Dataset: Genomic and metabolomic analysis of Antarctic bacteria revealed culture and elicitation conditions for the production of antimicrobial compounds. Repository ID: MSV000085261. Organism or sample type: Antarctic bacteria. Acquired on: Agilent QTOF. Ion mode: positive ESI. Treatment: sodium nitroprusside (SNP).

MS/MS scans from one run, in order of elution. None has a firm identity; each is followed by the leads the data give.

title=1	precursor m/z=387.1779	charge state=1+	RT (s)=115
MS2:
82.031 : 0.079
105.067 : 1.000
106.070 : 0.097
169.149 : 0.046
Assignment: Ion formula probably C22H27O6+. A better scan would help confirm this. Much of the strong signal is not assigned to this ion.

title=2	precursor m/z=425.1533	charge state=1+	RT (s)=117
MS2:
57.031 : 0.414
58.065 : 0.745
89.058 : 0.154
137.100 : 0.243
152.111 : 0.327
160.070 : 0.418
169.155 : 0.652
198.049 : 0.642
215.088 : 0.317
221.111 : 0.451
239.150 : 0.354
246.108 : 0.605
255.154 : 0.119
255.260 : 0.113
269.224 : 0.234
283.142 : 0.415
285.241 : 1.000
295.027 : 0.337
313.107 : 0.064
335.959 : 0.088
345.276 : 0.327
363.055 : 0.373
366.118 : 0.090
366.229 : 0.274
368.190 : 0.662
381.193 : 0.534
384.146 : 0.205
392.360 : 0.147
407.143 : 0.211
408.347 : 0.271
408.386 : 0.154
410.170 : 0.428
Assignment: Neutral losses: H2O to 407.143. Low-mass fragments fit 58.065 C3H8N+.

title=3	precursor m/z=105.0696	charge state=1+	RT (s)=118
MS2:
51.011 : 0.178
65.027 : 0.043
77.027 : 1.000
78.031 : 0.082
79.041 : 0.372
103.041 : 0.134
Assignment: Ion formula probably C8H9+. A better scan would help confirm this. Much of the strong signal is not assigned to this ion.

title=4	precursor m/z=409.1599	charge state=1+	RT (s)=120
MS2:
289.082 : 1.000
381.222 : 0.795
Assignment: Ion formula probably C22H26NaO6+. A better scan would help confirm this.
Assigned peaks: 289.082: C17H14NaO3+

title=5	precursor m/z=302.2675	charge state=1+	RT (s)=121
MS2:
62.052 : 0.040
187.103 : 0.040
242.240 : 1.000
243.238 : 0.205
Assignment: Ion formula probably C17H36NO3+. A better scan would help confirm this. Much of the strong signal is not assigned to this ion.

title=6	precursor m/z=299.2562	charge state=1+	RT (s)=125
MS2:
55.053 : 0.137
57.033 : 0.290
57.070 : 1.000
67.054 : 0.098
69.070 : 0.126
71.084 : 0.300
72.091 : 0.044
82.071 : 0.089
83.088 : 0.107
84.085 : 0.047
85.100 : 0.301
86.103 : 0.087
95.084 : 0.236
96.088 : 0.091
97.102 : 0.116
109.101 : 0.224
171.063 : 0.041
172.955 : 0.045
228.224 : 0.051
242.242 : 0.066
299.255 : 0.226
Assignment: The ion is C18H35O3+. A better scan would help confirm this.
Assigned peaks: 55.053: C4H7+; 57.033: C3H5O+; 57.070: C4H9+; 67.054: C5H7+; 69.070: C5H9+; 71.084: C5H11+; 85.100: C6H13+; 95.084: C7H11+; 97.102: C7H13+; 109.101: C8H13+; 299.255: precursor

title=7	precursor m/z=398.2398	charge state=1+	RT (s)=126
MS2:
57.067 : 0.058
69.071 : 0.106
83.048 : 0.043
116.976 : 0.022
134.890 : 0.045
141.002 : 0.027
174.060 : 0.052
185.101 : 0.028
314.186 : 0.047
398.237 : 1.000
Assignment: Ion C21H33N3NaO3+, likely [M+Na]+ of C21H33N3O3; structure open. Another ion of the same compound would help confirm this.
Assigned peaks: 69.071: C5H9+; 398.237: precursor

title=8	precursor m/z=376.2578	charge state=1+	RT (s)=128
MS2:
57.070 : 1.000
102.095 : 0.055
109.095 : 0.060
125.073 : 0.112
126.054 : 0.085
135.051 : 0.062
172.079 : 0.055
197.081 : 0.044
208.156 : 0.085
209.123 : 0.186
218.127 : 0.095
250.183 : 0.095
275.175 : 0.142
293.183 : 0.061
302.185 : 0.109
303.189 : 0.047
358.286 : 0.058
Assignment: Tentatively CC(C)(C)C(=O)Nc1cc(NC(=O)C(C)(C)C)cc(NC(=O)C(C)(C)C)c1 (C21H33N3O3, [M+H]+). A better scan would help confirm this.
Assigned peaks: 57.070: C4H9+; 126.054: C6H8NO2+; 218.127: C12H16N3O+; 275.175: C16H23N2O2+; 293.183: C16H25N2O3+; 302.185: C17H24N3O2+
Candidates for C21H33N3O3 [M+H]+, with the chance of each: CC(C)(C)C(=O)Nc1cc(NC(=O)C(C)(C)C)cc(NC(=O)C(C)(C)C)c1 (60%); not listed (40%)

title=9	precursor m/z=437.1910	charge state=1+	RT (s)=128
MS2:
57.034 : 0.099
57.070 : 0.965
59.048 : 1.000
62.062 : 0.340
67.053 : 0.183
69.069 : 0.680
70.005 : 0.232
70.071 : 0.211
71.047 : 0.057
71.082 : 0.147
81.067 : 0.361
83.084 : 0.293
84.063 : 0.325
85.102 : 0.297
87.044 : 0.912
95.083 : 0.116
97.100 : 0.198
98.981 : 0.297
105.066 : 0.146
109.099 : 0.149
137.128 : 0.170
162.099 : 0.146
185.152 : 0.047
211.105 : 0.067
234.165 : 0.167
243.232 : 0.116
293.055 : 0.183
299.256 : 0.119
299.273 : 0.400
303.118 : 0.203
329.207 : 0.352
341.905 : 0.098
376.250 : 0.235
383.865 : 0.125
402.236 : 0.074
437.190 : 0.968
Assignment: Ion C24H30NaO6+, likely [M+Na]+ of C24H30O6; structure open. Another ion of the same compound would help confirm this.
Assigned peaks: 57.034: C3H5O+; 57.070: C4H9+; 59.048: C3H7O+; 69.069: C5H9+; 71.047: C4H7O+; 83.084: C6H11+; 85.102: C6H13+; 87.044: C4H7O2+; 97.100: C7H13+; 185.152: C11H21O2+; 303.118: C15H20NaO5+; 437.190: precursor

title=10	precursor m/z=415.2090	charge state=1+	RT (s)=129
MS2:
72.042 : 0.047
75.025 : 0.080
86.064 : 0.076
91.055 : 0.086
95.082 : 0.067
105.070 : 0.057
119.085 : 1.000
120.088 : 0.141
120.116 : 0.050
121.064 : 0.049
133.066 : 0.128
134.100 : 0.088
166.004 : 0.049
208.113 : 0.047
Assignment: Ion C24H31O6+, likely [M+H]+ of C24H30O6; structure open.
Assigned peaks: 91.055: C7H7+; 105.070: C8H9+; 119.085: C9H11+; 121.064: C8H9O+

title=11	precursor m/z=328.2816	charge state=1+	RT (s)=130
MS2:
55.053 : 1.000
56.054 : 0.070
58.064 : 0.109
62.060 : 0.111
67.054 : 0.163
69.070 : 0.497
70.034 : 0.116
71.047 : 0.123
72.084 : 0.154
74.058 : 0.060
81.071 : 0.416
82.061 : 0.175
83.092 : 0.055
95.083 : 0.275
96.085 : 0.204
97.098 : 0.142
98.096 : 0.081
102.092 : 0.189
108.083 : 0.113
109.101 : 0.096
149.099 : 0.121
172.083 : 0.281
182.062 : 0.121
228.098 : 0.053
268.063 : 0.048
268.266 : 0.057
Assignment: Ion formula probably C19H38NO3+.
Assigned peaks: 55.053: C4H7+; 58.064: C3H8N+; 62.060: C2H8NO+; 67.054: C5H7+; 69.070: C5H9+; 71.047: C4H7O+; 81.071: C6H9+; 98.096: C6H12N+; 102.092: C5H12NO+; 109.101: C8H13+

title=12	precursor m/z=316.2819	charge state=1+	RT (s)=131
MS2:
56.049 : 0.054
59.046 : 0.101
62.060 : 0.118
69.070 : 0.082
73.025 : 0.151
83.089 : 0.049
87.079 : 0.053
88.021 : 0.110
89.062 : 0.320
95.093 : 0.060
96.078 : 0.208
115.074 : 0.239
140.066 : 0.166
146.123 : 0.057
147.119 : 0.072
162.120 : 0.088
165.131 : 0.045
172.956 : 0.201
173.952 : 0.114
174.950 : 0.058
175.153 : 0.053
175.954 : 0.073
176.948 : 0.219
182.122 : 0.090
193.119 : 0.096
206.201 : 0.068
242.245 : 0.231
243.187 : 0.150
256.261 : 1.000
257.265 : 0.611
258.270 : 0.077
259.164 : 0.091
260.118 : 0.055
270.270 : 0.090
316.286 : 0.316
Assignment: Ion formula probably C18H38NO3+. Much of the strong signal is not assigned to this ion.

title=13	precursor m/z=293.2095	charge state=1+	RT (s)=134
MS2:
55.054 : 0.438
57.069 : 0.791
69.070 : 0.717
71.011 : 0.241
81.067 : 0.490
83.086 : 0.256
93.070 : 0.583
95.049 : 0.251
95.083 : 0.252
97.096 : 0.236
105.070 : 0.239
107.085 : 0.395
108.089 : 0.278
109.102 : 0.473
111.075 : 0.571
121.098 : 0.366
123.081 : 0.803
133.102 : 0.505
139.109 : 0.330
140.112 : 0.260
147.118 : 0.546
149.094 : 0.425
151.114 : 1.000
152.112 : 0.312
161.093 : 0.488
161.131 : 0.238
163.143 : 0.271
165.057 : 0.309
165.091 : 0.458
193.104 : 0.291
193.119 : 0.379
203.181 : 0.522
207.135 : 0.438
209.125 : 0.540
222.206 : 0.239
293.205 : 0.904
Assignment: Low-mass fragments fit 109.102 C8H13+, 107.085 C8H11+, 105.070 C8H9+, 93.070 C7H9+, 83.086 C6H11+, 69.070 C5H9+, 57.069 C4H9+, 55.054 C4H7+.

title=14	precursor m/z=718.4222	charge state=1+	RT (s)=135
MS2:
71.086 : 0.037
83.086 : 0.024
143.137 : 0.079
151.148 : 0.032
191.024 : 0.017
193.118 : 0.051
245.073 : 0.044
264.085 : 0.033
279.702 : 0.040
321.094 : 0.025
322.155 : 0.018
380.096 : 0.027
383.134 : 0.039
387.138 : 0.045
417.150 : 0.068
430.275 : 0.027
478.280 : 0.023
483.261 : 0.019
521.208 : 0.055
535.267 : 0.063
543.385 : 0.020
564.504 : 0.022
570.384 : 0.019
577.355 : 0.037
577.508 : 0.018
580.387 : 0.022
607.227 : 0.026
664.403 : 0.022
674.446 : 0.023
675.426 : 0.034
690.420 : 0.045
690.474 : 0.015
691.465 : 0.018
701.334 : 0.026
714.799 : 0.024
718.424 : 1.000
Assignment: Low-mass fragments fit 151.148 C11H19+, 83.086 C6H11+, 71.086 C5H11+.

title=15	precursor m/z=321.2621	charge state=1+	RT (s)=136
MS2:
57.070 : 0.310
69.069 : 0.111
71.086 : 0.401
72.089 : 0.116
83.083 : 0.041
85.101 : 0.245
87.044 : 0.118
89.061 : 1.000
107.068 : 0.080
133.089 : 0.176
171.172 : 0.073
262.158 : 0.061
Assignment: Ion formula probably C17H37O5+.
Assigned peaks: 57.070: C4H9+; 69.069: C5H9+; 71.086: C5H11+; 85.101: C6H13+; 87.044: C4H7O2+; 107.068: C4H11O3+
Candidates for C17H36O5 [M+H]+, with the chance of each: 2-[2-[2-(2-nonoxyethoxy)ethoxy]ethoxy]ethanol, CCCCCCCCCOCCOCCOCCOCCO (10%); 2-[2-[2-[2-(7-methyloctoxy)ethoxy]ethoxy]ethoxy]ethanol, CC(C)CCCCCCOCCOCCOCCOCCO (4%); 2-[2-[2-[2-(6-methyloctoxy)ethoxy]ethoxy]ethoxy]ethanol, CCC(C)CCCCCOCCOCCOCCOCCO (3%); not listed (83%)

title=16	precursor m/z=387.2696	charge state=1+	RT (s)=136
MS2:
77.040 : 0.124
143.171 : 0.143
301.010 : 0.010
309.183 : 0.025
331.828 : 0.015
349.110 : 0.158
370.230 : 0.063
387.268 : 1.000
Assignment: The ion is C19H40NaO6+. Another ion of the same compound would help confirm this.
